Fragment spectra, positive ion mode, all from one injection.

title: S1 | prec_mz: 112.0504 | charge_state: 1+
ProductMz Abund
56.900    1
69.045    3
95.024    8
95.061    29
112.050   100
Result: The ion is C4H6N3O+. Eluted at 4.9 min. Energy setting: 35.

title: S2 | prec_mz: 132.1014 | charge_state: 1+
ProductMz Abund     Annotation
69.070    5         C5H9+
86.097    100       C5H12N+
132.101   3         C6H14NO2+ (precursor)
Result: Ion C6H14NO2+, likely [M+H]+ of C6H13NO2; structure open. Class: Carboxylic acids and derivatives. Eluted at 5.0 min. Energy setting: 35.
Structure candidates for C6H13NO2 [M+H]+, most likely first: Norleucine, CCCCC(N)C(=O)O (0.30); Leucine, CC(C)CC(N)C(=O)O (0.10); other (0.60)

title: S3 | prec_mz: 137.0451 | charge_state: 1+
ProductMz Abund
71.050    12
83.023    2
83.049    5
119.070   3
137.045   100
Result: The ion is C5H5N4O+. A better scan would help confirm this. Eluted at 5.0 min. Energy setting: 35.

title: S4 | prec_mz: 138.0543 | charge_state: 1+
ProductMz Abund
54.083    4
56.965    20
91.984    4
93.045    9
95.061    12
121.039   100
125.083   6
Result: Best ion formula, uncertain: C7H8NO2+. Much of the strong signal is not assigned to this ion. Eluted at 5.1 min. Energy setting: 35.

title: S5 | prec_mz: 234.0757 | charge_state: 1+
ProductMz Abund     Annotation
111.044   4
112.073   19        C4H11NNaO+
125.899   2
144.992   100       C3H6NaO3S+
155.070   4
163.004   5         C3H8NaO4S+
173.081   9
195.093   2
217.107   6
234.075   38        C7H17NNaO4S+ (precursor)
Result: Tentatively C[N+](C)(CCO)CCCS(=O)(=O)[O-] (C7H17NO4S, [M+Na]+). Eluted at 5.1 min. Energy setting: 35.
Structure candidates for C7H17NO4S [M+Na]+, most likely first: C[N+](C)(CCO)CCCS(=O)(=O)[O-] (0.59); other (0.41)

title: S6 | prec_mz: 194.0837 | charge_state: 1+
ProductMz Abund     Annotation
72.081    54        C4H10N+
112.021   5         C5H6NS+
123.011   32        C3H7O3S+
130.032   9         C5H8NOS+
135.043   10
141.021   5
146.027   10        C5H8NO2S+
147.080   24
158.026   18
194.084   100       C7H16NO3S+ (precursor)
Result: Best ion formula, uncertain: C7H16NO3S+. Eluted at 5.1 min. Energy setting: 35.

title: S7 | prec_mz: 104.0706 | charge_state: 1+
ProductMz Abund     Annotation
56.050    10        C3H6N+
57.034    20        C3H5O+
58.066    11        C3H8N+
61.011    51
75.044    3
86.038    2
86.060    100       C4H8NO+
104.071   83        C4H10NO2+ (precursor)
Result: Tentatively 3-aminoisobutanoic acid, CC(CN)C(=O)O (C4H9NO2, [M+H]+). Eluted at 5.2 min. Energy setting: 35.
Structure candidates for C4H9NO2 [M+H]+, most likely first: 3-aminoisobutanoic acid, CC(CN)C(=O)O (0.61); other (0.39)

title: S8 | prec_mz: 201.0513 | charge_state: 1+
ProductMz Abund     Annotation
71.050    100       C4H7O+
82.990    25        H4O3P+
83.049    39        C5H7O+
89.060    12        C4H9O2+
101.060   57        C5H9O2+
119.070   67        C5H11O3+ from *CC(CO)(CO)CO
137.080   16
165.030   5         C5H10O4P+
201.052   3         C5H14O6P+ (precursor)
Result: Likely OCC(CO)(CO)COP(O)O (C5H13O6P, [M+H]+). Eluted at 5.2 min. Energy setting: 35.
Structure candidates for C5H13O6P [M+H]+, most likely first: OCC(CO)(CO)COP(O)O (0.72); other (0.28)

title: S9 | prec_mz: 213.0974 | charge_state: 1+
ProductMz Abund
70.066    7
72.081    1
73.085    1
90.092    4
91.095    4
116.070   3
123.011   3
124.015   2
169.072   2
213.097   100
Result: The ion is C7H18NO4S+. The selected precursor is its M+1 isotope peak. Eluted at 5.2 min. Energy setting: 35.

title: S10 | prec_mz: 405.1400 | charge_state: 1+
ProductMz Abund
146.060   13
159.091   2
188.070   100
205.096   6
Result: Ranked ion formulas (unconfirmed): C21H22N2NaO5+ (score 0.72, explains 91%). Top candidate: [M+Na]+ of C21H22N2O5. If C21H22N2NaO5+: fragments: 205.096 C11H13N2O2+, 188.070 C11H10NO2+, 146.060 C9H8NO+. Eluted at 5.2 min. Energy setting: 35.

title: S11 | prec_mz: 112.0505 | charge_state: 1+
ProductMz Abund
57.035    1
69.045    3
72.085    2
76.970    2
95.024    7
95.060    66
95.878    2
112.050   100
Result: The ion is C4H6N3O+. A better scan would help confirm this. Eluted at 5.3 min. Energy setting: 35.

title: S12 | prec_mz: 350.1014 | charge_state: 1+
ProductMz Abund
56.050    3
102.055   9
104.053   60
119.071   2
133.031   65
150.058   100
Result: Ranked ion formulas (unconfirmed): C10H25NO8PS+ (score 0.16, explains 94%); C15H21NNaO5S+ (score 0.12, explains 94%). By mass alone: 102.055 C4H8NO2+. Eluted at 5.3 min. Energy setting: 35.

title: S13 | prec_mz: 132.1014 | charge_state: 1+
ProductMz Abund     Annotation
69.070    5         C5H9+
86.097    100       C5H12N+
132.101   3         C6H14NO2+ (precursor)
Result: Tentatively Isoleucine, CCC(C)C(N)C(=O)O or a related isomer (C6H13NO2, [M+H]+). Eluted at 5.3 min. Energy setting: 35.
Structure candidates for C6H13NO2 [M+H]+, most likely first: Isoleucine, CCC(C)C(N)C(=O)O (0.53); Leucine, CC(C)CC(N)C(=O)O (0.09); Norleucine, CCCCC(N)C(=O)O (0.03); other (0.35)

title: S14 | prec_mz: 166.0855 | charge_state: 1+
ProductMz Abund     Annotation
74.061    1         C3H8NO+
103.054   1
118.086   1
120.081   21        C8H10N+ phenylalanine immonium
121.088   5         C8H11N+•
124.087   3
148.096   1
149.023   1
149.060   1         C9H9O2+
166.086   100       C9H12NO2+ (precursor)
Result: Likely Phenylalanine, NC(Cc1ccccc1)C(=O)O (C9H11NO2, [M+H]+). Class: Carboxylic acids and derivatives. Eluted at 5.4 min. Energy setting: 35.
Structure candidates for C9H11NO2 [M+H]+, most likely first: Phenylalanine, NC(Cc1ccccc1)C(=O)O (0.90); other (0.10)

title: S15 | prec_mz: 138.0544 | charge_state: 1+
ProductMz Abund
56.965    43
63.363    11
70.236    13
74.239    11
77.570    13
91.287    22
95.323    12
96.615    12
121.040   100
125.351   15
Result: Best ion formula, uncertain: C7H8NO2+. A better scan would help confirm this. Much of the strong signal is not assigned to this ion. Eluted at 5.4 min. Energy setting: 35.

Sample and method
Organism: Mus musculus
Acquired on: Thermo Q Exactive Orbitrap
Study design: Atlas of mouse fetal tissue metabolism from mid to late gestation in normal and diabetic (Akita) pregnancy, using 13C-glucose infusion of dams. Fetal brain and heart and maternal serum were compared across embryonic days and maternal genotype.
Preparation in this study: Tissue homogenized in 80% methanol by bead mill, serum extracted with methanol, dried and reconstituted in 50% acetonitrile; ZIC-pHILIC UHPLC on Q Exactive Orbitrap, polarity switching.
Genotype: wild type dam
Treatment: 13C-glucose infusion of dam for 3 hours
Material: fetal brain
Health: normal pregnancy (euglycemic)
Time: embryonic day 12
Study: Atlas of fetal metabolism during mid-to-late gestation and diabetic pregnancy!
